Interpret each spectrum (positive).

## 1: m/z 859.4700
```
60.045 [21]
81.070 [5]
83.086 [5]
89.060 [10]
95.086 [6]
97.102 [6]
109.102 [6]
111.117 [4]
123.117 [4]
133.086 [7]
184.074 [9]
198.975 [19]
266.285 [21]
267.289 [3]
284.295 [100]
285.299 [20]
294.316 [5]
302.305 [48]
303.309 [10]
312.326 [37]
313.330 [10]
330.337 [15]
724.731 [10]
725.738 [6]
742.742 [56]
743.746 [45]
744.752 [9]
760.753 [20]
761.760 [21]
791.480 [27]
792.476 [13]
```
Fragments with one fitting formula: 133.086 C6H13O3+, 109.102 C8H13+, 97.102 C7H13+, 95.086 C7H11+, 89.060 C4H9O2+, 83.086 C6H11+, 60.045 C2H6NO+. Eluted at 23.2 min.

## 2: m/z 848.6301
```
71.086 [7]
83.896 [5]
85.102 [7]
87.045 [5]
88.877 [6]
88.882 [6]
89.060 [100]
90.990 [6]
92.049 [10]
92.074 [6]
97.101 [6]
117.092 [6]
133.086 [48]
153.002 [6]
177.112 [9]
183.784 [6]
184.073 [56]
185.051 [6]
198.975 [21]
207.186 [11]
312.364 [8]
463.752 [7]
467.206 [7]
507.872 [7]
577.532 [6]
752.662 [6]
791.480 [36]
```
Fragments with one fitting formula: 117.092 C6H13O2+, 97.101 C7H13+, 92.049 C6H6N+, 89.060 C4H9O2+, 87.045 C4H7O2+, 85.102 C6H13+. Eluted at 23.3 min.

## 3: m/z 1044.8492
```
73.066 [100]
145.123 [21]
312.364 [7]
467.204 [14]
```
Fragments with one fitting formula: 145.123 C8H17O2+, 73.066 C4H9O+. Eluted at 23.2 min.

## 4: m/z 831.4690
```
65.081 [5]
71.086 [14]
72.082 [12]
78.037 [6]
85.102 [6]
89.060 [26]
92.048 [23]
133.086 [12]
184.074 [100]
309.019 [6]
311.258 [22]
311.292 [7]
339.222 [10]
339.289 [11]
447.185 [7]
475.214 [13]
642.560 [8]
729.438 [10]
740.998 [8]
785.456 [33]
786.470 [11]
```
Fragments with one fitting formula: 133.086 C6H13O3+, 89.060 C4H9O2+, 85.102 C6H13+, 72.082 C4H10N+, 71.086 C5H11+. Eluted at 23.7 min.

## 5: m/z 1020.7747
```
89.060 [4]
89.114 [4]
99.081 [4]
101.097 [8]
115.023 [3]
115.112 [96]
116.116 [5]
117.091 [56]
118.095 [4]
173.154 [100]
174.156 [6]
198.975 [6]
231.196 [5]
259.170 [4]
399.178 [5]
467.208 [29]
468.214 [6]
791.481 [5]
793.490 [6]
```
Fragments with one fitting formula: 117.091 C6H13O2+, 115.112 C7H15O+, 101.097 C6H13O+. Eluted at 23.1 min.

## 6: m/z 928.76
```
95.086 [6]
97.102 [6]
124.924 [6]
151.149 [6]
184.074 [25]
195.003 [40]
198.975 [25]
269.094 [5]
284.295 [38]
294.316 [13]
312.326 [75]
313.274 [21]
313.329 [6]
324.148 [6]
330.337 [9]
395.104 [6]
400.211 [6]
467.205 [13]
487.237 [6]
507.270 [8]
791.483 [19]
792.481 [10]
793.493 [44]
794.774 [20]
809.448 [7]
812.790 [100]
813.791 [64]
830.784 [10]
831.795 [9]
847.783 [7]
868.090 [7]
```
Fragments with one fitting formula: 151.149 C11H19+, 97.102 C7H13+, 95.086 C7H11+. Eluted at 23.5 min.

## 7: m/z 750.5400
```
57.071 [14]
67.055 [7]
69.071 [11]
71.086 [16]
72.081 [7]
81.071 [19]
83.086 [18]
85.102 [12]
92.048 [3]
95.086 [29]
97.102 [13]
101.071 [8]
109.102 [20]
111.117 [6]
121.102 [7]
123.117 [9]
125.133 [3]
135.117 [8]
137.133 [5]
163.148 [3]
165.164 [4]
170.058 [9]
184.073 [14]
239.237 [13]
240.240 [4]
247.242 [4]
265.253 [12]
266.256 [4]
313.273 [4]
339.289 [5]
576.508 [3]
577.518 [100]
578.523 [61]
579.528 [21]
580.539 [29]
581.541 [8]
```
Fragments with one fitting formula: 137.133 C10H17+, 135.117 C10H15+, 123.117 C9H15+, 121.102 C9H13+, 111.117 C8H15+, 109.102 C8H13+, 101.071 C4H9N2O+, 97.102 C7H13+, 95.086 C7H11+, 85.102 C6H13+, 83.086 C6H11+, 81.071 C6H9+, 72.081 C4H10N+, 71.086 C5H11+, 69.071 C5H9+, 67.055 C5H7+, 57.071 C4H9+. Eluted at 23.6 min.

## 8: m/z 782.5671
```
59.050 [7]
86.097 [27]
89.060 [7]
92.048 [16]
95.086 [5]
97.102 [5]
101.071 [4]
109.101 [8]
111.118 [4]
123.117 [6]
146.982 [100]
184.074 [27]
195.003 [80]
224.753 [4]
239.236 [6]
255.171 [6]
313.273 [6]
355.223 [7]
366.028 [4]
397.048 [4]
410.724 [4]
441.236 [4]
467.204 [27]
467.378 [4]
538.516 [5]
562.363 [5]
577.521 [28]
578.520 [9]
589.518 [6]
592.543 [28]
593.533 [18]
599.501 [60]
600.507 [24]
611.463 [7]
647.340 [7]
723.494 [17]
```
Fragments with one fitting formula: 123.117 C9H15+, 109.101 C8H13+, 89.060 C4H9O2+, 86.097 C5H12N+, 59.050 C3H7O+. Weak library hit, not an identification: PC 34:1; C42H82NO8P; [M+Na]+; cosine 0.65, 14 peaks. Eluted at 23.2 min.

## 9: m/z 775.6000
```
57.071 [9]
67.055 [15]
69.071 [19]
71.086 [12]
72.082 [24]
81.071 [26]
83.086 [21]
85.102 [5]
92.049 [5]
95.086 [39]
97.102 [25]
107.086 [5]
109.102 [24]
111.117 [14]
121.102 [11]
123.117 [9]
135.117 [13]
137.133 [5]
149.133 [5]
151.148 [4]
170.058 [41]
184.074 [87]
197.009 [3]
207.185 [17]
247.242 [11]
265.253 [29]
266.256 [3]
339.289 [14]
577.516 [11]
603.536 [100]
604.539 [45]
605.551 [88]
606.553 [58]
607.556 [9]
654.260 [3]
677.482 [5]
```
Best ion formula, uncertain: C43H85NO8P+. What was isolated is the M+1 isotope of that ion. (p = 0.70). Eluted at 23.5 min.

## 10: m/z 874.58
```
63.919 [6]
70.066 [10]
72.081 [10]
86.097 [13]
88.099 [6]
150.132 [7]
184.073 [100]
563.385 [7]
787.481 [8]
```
Fragments with one fitting formula: 86.097 C5H12N+, 72.081 C4H10N+. Eluted at 24.2 min.

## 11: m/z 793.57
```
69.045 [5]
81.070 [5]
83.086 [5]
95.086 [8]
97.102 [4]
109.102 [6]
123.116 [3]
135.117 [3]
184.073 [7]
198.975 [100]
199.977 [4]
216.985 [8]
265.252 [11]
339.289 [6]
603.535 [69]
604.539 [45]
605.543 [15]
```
Fragments with one fitting formula: 109.102 C8H13+, 95.086 C7H11+, 83.086 C6H11+, 81.070 C6H9+. Eluted at 23.3 min.

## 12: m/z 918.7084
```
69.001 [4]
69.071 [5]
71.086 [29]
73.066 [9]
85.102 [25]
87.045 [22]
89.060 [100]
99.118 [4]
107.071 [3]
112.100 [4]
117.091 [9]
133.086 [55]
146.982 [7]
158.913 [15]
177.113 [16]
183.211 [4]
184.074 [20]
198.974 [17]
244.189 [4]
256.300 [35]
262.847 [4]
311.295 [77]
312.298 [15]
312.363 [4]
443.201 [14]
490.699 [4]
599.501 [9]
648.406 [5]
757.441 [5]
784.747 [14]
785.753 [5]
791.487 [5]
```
Fragments with one fitting formula: 133.086 C6H13O3+, 117.091 C6H13O2+, 89.060 C4H9O2+, 87.045 C4H7O2+, 85.102 C6H13+, 73.066 C4H9O+, 71.086 C5H11+. Eluted at 23.3 min.

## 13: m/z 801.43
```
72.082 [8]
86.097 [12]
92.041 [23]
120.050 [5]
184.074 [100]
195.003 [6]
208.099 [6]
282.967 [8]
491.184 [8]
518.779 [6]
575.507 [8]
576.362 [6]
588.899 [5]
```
Fragments with one fitting formula: 86.097 C5H12N+, 72.082 C4H10N+. Eluted at 24.0 min.

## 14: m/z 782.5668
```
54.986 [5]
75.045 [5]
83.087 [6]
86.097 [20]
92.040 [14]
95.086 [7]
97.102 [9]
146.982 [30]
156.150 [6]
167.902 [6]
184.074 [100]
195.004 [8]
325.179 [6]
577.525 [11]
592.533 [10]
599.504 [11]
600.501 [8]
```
Fragments with one fitting formula: 97.102 C7H13+, 95.086 C7H11+, 86.097 C5H12N+. Eluted at 24.0 min.

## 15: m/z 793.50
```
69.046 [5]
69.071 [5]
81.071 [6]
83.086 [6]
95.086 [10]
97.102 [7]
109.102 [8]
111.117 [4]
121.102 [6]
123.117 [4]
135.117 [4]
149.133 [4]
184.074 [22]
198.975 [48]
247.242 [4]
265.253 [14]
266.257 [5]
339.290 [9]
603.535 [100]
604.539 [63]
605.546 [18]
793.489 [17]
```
Fragments with one fitting formula: 121.102 C9H13+, 109.102 C8H13+, 97.102 C7H13+, 95.086 C7H11+, 83.086 C6H11+, 81.071 C6H9+, 69.046 C3H5N2+. Eluted at 23.5 min.

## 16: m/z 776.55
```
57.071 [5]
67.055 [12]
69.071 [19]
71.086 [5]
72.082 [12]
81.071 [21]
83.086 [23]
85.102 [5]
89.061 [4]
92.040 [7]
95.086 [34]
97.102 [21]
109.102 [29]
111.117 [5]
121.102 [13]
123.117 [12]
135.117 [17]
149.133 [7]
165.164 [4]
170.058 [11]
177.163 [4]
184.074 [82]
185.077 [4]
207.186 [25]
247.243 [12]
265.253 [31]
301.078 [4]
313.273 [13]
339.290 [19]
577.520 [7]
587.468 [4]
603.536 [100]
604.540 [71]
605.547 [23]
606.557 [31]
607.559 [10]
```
Fragments with one fitting formula: 149.133 C11H17+, 135.117 C10H15+, 123.117 C9H15+, 121.102 C9H13+, 109.102 C8H13+, 97.102 C7H13+, 95.086 C7H11+, 85.102 C6H13+, 83.086 C6H11+, 81.071 C6H9+, 72.082 C4H10N+, 71.086 C5H11+, 69.071 C5H9+, 67.055 C5H7+. Eluted at 23.6 min.

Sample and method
Sample origin: Nostoc punctiforme
Instrument: Q Exactive
Preparation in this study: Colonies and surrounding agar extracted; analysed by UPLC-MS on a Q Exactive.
Genotype: wild type
Strain: ATCC 29133 (PCC 73102)
Title: Nostoc punctiforme ATCC 29133
